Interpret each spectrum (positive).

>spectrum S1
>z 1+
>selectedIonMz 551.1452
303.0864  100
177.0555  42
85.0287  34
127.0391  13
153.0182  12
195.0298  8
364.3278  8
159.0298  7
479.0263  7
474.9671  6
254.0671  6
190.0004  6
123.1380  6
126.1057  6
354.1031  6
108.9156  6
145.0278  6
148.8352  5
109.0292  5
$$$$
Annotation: Ranked ion formulas (unconfirmed): C31H23N2O8+, score 0.25. Small ions: 127.0391 C6H7O3+, 109.0292 C6H5O2+, 85.0287 C4H5O2+. RT = 3.1 min

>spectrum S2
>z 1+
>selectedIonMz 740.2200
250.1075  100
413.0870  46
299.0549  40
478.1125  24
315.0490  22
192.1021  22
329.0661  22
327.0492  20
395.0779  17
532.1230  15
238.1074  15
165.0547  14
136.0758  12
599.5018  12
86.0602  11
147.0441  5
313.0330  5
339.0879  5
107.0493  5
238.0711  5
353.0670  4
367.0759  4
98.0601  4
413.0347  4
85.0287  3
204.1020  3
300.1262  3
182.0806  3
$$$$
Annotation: C36H38NO16+; most likely C36H37NO16 as [M+H]+. No structure assigned. Estimated probability 0.76. RT = 3.2 min.
Peaks: 86.0602 C4H8NO+; 107.0493 C7H7O+; 136.0758 C8H10NO+; 147.0441 C9H7O2+; 165.0547 C9H9O3+; 192.1021 C11H14NO2+; 238.0711 C11H12NO5+; 238.1074 C12H16NO4+; 250.1075 C13H16NO4+; 299.0549 C16H11O6+; 313.0330 C16H9O7+; 315.0490 C16H11O7+; 327.0492 C17H11O7+; 329.0661 C17H13O7+; 339.0879 C19H15O6+; 353.0670 C19H13O7+; 395.0779 C21H15O8+; 413.0870 C21H17O9+; 478.1125 C25H20NO9+; 532.1230 C28H22NO10+

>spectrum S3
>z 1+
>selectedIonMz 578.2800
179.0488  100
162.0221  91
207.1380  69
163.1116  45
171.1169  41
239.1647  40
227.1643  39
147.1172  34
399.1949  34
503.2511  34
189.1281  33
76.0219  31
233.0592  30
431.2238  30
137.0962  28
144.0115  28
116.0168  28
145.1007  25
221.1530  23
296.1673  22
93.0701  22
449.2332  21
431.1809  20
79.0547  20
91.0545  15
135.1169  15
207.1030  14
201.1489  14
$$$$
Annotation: Ion formula probably C26H44NO13+. Estimated probability 0.59. RT = 3.3 min.
Peaks: 79.0547 C6H7+; 91.0545 C7H7+; 93.0701 C7H9+; 135.1169 C10H15+; 137.0962 C9H13O+; 145.1007 C11H13+; 147.1172 C11H15+; 163.1116 C11H15O+; 171.1169 C13H15+; 179.0488 C13H7O+; 189.1281 C13H17O+; 201.1489 C11H21O3+; 207.1380 C13H19O2+; 221.1530 C14H21O2+; 227.1643 C13H23O3+; 233.0592 C16H9O2+; 239.1647 C14H23O3+; 431.1809 C19H29NO10+•; 503.2511 C24H39O11+ (loss of C2H5NO2)

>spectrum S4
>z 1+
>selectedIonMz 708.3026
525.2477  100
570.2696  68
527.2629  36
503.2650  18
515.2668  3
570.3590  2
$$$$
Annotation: Ranked ion formulas (unconfirmed): C38H46NO12+, score 0.39; C39H50NO7S2+, score 0.35. RT = 3.3 min

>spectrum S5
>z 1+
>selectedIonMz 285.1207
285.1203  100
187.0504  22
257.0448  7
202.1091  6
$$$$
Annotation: C14H18N2NaO3+; most likely C14H18N2O3 as [M+Na]+. No structure assigned. Another ion of the same compound would help confirm this. Estimated probability 0.82. RT = 3.3 min.
Peaks: 187.0504 C10H7N2O2+ (loss of C4H11NaO); 285.1203 C14H18N2NaO3+ precursor

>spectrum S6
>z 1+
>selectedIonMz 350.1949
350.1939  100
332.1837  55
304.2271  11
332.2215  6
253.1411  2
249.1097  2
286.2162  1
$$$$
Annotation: C17H29NNaO5+; most likely C17H29NO5 as [M+Na]+. No structure assigned. Another ion of the same compound would help confirm this. Estimated probability 0.85. RT = 3.4 min.
Peaks: 332.1837 C17H27NNaO4+ (loss of H2O); 350.1939 C17H29NNaO5+ precursor

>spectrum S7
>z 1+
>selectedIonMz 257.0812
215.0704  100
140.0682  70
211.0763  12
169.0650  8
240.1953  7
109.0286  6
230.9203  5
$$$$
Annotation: C15H13O4+; most likely C15H12O4 as [M+H]+. No structure assigned. Estimated probability 0.75. RT = 3.4 min.
Peaks: 109.0286 C6H5O2+; 169.0650 C12H9O+ (loss of C3H4O3); 211.0763 C14H11O2+ (loss of CH2O2); 215.0704 C13H11O3+ (loss of C2H2O)
Possible structures for C15H12O4 [M+H]+ (probability): 8% Emodin anthrone, Cc1cc(O)c2c(c1)Cc1cc(O)cc(O)c1C2=O; 8% 4-[(Z)-2-hydroxy-4-oxopent-2-en-3-yl]naphthalene-1,2-dione, CC(=O)C(C1=CC(=O)C(=O)c2ccccc21)=C(C)O; 84% none of these

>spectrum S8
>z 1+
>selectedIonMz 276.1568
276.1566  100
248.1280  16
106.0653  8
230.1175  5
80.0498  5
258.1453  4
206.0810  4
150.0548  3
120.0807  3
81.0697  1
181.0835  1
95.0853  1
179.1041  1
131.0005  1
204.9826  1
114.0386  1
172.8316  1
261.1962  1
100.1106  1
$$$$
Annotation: The ion is C14H23NNaO3+. Another ion of the same compound would help confirm this. RT = 3.5 min

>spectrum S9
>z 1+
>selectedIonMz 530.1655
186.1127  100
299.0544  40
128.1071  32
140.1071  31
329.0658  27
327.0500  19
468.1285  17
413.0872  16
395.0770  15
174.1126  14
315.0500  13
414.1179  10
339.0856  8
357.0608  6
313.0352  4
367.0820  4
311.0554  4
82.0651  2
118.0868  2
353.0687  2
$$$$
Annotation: Ranked ion formulas (unconfirmed): C26H28NO11+, score 0.75. If C26H28NO11+: assigned ions: 468.1285 C24H22NO9+, 414.1179 C21H20NO8+, 413.0872 C21H17O9+, 395.0770 C21H15O8+, 367.0820 C20H15O7+, 357.0608 C18H13O8+, 339.0856 C19H15O6+, 329.0658 C17H13O7+, 327.0500 C17H11O7+, 315.0500 C16H11O7+, 313.0352 C16H9O7+, 299.0544 C16H11O6+, 186.1127 C9H16NO3+, 174.1126 C8H16NO3+. RT = 3.5 min

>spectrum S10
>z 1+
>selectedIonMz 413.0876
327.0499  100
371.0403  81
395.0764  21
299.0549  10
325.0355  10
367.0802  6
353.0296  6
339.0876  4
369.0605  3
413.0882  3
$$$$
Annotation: C21H17O9+; most likely C21H16O9 as [M+H]+. No structure assigned. Estimated probability 0.86. RT = 3.7 min.
Peaks: 299.0549 C16H11O6+; 325.0355 C17H9O7+ (loss of C4H8O2); 327.0499 C17H11O7+ (loss of C4H6O2); 367.0802 C20H15O7+ (loss of CH2O2); 371.0403 C18H11O9+ (loss of C3H6); 395.0764 C21H15O8+ (loss of H2O); 413.0882 C21H17O9+ precursor

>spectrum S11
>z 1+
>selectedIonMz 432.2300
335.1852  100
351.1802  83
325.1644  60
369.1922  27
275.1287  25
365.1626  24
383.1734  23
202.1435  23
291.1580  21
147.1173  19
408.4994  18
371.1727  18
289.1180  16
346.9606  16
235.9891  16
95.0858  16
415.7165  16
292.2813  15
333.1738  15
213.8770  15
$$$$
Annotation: Small ions: 147.1173 C11H15+, 95.0858 C7H11+. RT = 3.7 min

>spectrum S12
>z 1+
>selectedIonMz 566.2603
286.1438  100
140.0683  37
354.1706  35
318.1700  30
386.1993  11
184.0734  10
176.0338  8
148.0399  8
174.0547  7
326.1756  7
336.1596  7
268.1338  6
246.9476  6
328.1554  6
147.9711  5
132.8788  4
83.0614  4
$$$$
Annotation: Ion formula probably C28H40NO11+. Estimated probability 0.71. RT = 3.7 min.
Peaks: 148.0399 C8H6NO2+; 174.0547 C10H8NO2+; 176.0338 C9H6NO3+; 268.1338 C17H18NO2+; 286.1438 C17H20NO3+; 318.1700 C18H24NO4+; 326.1756 C20H24NO3+; 328.1554 C19H22NO4+; 354.1706 C21H24NO4+

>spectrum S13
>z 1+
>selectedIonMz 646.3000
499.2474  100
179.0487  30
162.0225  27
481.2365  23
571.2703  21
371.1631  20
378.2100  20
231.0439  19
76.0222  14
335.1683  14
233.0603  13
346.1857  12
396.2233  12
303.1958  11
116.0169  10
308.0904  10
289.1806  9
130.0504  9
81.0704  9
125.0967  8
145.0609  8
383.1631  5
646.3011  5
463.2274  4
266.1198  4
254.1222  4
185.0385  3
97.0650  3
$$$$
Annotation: Precursor loses C2H5NO2 to 571.2703. Small ions: 145.0609 C5H9N2O3+, 130.0504 C5H8NO3+, 125.0967 C8H13O+, 81.0704 C6H9+. RT = 3.7 min

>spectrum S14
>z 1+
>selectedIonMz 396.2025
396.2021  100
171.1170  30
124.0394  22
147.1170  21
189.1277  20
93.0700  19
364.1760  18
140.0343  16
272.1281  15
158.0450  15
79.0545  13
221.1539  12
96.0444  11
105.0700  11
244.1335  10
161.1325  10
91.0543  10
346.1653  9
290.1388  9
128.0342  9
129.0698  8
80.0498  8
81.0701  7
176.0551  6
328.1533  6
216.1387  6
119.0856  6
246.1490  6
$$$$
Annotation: Ranked ion formulas (unconfirmed): C20H30NO7+, score 0.76. If C20H30NO7+: assigned ions: 364.1760 C19H26NO6+, 346.1653 C19H24NO5+, 328.1533 C19H22NO4+, 290.1388 C16H20NO4+, 246.1490 C15H20NO2+, 244.1335 C15H18NO2+, 221.1539 C14H21O2+, 216.1387 C14H18NO+, 189.1277 C13H17O+, 176.0551 C6H10NO5+, 171.1170 C13H15+, 161.1325 C12H17+, 158.0450 C6H8NO4+, 147.1170 C11H15+, 140.0343 C6H6NO3+, 129.0698 C10H9+, 128.0342 C5H6NO3+, 124.0394 C6H6NO2+, 119.0856 C9H11+, 105.0700 C8H9+, 96.0444 C5H6NO+, 93.0700 C7H9+, 91.0543 C7H7+, 81.0701 C6H9+, 80.0498 C5H6N+, 79.0545 C6H7+. Precursor loses CH4O to 364.1760, C6H12O6 to 216.1387. RT = 3.8 min

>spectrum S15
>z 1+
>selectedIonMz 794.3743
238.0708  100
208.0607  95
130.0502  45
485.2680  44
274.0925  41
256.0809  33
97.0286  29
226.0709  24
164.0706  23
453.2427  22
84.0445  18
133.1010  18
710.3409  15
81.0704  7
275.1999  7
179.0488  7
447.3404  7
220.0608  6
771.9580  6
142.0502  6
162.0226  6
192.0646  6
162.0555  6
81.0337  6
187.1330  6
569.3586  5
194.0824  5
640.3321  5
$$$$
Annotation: Small ions: 142.0502 C6H8NO3+, 133.1010 C10H13+, 130.0502 C5H8NO3+, 97.0286 C5H5O2+, 84.0445 C4H6NO+, 81.0704 C6H9+, 81.0337 C5H5O+. Often a marker: 84.0445 (glutamate or glutamine fragment); isomers are possible. RT = 3.8 min

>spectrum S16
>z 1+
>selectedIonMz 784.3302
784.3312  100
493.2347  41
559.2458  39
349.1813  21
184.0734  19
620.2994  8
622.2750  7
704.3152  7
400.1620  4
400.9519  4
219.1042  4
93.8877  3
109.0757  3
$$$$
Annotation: Precursor loses C6H10O5 to 622.2750. Small ions: 109.0757 C6H9N2+. RT = 3.8 min

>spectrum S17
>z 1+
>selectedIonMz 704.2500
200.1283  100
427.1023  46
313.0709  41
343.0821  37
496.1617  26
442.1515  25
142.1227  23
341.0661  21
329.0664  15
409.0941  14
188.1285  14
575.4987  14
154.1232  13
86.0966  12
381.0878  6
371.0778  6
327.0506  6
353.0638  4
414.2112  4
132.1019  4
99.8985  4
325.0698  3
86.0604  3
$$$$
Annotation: C34H42NO15+; most likely C34H41NO15 as [M+H]+. No structure assigned. Estimated probability 0.71. RT = 3.9 min.
Peaks: 86.0966 C5H12N+; 142.1227 C8H16NO+; 154.1232 C9H16NO+; 188.1285 C9H18NO3+; 200.1283 C10H18NO3+; 313.0709 C17H13O6+; 327.0506 C17H11O7+; 329.0664 C17H13O7+; 341.0661 C18H13O7+; 343.0821 C18H15O7+; 371.0778 C19H15O8+; 381.0878 C10H21O15+; 414.2112 C20H32NO8+; 427.1023 C22H19O9+; 442.1515 C23H24NO8+; 496.1617 C26H26NO9+

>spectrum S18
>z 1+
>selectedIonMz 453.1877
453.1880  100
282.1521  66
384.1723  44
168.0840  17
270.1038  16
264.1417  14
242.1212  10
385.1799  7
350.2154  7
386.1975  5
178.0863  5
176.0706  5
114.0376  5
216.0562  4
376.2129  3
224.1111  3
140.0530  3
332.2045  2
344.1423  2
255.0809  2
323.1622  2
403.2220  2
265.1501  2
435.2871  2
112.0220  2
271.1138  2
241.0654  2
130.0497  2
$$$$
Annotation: The ion is C24H30NaO7+. Another ion of the same compound would help confirm this. RT = 3.9 min

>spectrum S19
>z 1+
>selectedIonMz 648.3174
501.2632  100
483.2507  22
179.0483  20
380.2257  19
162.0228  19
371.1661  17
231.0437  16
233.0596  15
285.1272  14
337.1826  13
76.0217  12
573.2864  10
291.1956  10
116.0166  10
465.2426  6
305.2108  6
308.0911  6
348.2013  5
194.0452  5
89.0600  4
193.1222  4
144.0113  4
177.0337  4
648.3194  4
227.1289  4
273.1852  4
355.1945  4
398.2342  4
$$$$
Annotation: Ion formula probably C29H50N3O11S+. Another ion of the same compound would help confirm this. Estimated probability 0.50. RT = 3.9 min.
Peaks: 76.0217 C2H6NS+; 89.0600 C4H9O2+; 116.0166 C4H6NOS+; 144.0113 C5H6NO2S+; 162.0228 C5H8NO3S+; 193.1222 C12H17O2+; 194.0452 C9H8NO4+; 291.1956 C18H27O3+; 305.2108 C19H29O3+; 337.1826 C19H29O3S+; 348.2013 C16H30NO7+; 371.1661 C13H27N2O10+; 380.2257 C21H34NO3S+; 501.2632 C24H41N2O7S+; 573.2864 C27H45N2O9S+ (loss of C2H5NO2); 648.3194 C29H50N3O11S+ precursor

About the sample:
Sample origin: Zea mays
Acquired on: Q-Exactive
Preparation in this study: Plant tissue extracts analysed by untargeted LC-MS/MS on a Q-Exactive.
Treatment: uninoculated control
Time: time point T4
Material: sprout
Dataset: Corn Time Laps II
Keywords: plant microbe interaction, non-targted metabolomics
